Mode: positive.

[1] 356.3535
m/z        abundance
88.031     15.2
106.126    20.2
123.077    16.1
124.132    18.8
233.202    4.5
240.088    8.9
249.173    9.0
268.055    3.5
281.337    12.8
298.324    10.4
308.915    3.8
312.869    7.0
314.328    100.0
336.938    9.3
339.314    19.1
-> Ion formula probably C22H46NO2+. Much of the strong signal is not assigned to this ion. RT 1571 s.

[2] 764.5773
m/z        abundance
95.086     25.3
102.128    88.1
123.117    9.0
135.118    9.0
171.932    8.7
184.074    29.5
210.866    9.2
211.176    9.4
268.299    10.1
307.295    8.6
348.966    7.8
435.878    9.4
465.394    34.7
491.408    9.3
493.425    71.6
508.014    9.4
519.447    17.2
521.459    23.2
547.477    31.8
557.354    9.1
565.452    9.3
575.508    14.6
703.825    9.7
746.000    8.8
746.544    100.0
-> Low-mass fragments fit 135.118 C10H15+, 123.117 C9H15+, 102.128 C6H16N+, 95.086 C7H11+. No formula scored well. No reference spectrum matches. RT 1567 s.

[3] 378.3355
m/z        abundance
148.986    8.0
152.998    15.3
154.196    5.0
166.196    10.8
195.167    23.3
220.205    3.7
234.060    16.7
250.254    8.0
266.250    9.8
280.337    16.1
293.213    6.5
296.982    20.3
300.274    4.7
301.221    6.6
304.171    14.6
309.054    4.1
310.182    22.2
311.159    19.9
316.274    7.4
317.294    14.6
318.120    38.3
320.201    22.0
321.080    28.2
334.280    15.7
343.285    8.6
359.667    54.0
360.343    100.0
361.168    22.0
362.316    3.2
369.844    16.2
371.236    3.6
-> Composition C22H45NNaO2+; not identified further. Another ion of the same compound would help confirm this. Much of the strong signal is not assigned to this ion. RT 1569 s.

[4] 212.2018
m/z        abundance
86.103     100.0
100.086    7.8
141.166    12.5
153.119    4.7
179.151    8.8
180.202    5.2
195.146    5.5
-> Ion formula probably C13H26NO+. This scan alone may not settle the call. Much of the strong signal is not assigned to this ion. RT 1557 s.

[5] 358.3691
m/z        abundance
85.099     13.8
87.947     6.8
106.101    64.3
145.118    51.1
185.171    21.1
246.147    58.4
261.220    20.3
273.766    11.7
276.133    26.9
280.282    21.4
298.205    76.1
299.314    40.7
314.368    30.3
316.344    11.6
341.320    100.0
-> Ion formula probably C22H48NO2+. RT 1584 s.

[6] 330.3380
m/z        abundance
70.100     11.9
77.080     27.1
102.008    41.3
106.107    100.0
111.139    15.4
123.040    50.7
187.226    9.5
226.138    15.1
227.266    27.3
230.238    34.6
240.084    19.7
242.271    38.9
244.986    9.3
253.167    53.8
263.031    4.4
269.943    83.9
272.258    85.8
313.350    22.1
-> Ion formula probably C20H44NO2+. Much of the strong signal is not assigned to this ion. RT 1563 s.

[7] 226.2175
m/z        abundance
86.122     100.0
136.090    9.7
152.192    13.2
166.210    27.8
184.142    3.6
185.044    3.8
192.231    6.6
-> Ion formula probably C14H28NO+. This scan alone may not settle the call. Much of the strong signal is not assigned to this ion. RT 1567 s.

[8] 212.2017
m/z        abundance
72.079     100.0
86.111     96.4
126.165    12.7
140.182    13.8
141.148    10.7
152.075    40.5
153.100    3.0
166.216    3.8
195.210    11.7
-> Ion formula probably C13H26NO+. Much of the strong signal is not assigned to this ion. RT 1580 s.

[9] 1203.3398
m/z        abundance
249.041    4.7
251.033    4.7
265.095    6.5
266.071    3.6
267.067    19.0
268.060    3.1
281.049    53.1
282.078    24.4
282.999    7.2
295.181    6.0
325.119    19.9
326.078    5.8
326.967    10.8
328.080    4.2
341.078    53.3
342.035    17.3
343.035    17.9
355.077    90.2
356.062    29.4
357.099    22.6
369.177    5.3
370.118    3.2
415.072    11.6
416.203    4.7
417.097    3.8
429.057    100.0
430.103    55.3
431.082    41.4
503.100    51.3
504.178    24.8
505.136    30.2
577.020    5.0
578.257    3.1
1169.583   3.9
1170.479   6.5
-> Reads as siloxane background ion. This scan alone may not settle the call. RT 1558 s.

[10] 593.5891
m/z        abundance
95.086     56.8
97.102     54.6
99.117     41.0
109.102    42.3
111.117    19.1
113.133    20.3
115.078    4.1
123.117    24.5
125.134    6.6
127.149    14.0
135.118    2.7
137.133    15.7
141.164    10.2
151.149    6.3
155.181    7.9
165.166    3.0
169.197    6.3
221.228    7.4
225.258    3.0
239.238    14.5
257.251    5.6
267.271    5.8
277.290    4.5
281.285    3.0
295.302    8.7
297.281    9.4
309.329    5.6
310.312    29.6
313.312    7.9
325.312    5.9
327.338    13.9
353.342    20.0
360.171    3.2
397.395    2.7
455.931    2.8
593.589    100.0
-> Formula candidates: C39H77O3+, score 0.85. Top candidate: [M+H]+ of C39H76O3. Assuming C39H77O3+: peaks explained: 353.342 C23H45O2+, 325.312 C21H41O2+, 313.312 C20H41O2+, 297.281 C19H37O2+, 281.285 C19H37O+, 277.290 C20H37+, 239.238 C16H31O+, 225.258 C16H33+, 221.228 C16H29+, 169.197 C12H25+, 155.181 C11H23+, 151.149 C11H19+, 141.164 C10H21+, 137.133 C10H17+, 135.118 C10H15+, 127.149 C9H19+, 125.134 C9H17+, 123.117 C9H15+, 113.133 C8H17+, 111.117 C8H15+, 109.102 C8H13+, 99.117 C7H15+, 97.102 C7H13+, 95.086 C7H11+. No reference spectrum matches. RT 1562 s.

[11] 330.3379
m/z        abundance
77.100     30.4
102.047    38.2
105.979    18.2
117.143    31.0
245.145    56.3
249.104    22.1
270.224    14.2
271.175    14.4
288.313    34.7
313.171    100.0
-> Ion formula probably C20H44NO2+. Much of the strong signal is not assigned to this ion. RT 1582 s.

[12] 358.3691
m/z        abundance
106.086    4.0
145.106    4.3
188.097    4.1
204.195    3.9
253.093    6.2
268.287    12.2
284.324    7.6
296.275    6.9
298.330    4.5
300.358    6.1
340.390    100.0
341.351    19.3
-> Ion formula probably C22H48NO2+. Much of the strong signal is not assigned to this ion. RT 1573 s.

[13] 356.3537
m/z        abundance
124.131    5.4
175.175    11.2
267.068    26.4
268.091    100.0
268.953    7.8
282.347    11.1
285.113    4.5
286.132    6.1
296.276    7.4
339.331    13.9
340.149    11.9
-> Composition C22H46NO2+; not identified further. Much of the strong signal is not assigned to this ion. RT 1561 s.

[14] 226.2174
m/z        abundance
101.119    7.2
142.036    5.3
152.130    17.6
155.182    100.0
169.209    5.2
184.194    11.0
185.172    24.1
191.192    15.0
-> Composition C14H28NO+; not identified further. This scan alone may not settle the call. Much of the strong signal is not assigned to this ion. RT 1590 s.

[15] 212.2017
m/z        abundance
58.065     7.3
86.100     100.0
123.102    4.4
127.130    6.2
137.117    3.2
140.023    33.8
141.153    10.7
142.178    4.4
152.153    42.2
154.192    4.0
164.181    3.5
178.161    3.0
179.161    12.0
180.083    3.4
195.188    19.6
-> Ion formula probably C13H26NO+. Much of the strong signal is not assigned to this ion. RT 1589 s.

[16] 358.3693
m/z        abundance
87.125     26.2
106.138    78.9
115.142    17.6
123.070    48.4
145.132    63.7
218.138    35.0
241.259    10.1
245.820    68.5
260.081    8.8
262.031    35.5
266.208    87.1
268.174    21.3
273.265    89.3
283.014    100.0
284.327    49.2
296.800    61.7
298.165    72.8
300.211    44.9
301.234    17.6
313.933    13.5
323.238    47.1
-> Ion formula probably C22H48NO2+. RT 1564 s.

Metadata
Sample origin: Homo sapiens
Acquired on: LTQ Orbitrap Velos
Material: cells
Time: 48 h
Strain: HEK293T
Treatment: viral protein S plasmid
Data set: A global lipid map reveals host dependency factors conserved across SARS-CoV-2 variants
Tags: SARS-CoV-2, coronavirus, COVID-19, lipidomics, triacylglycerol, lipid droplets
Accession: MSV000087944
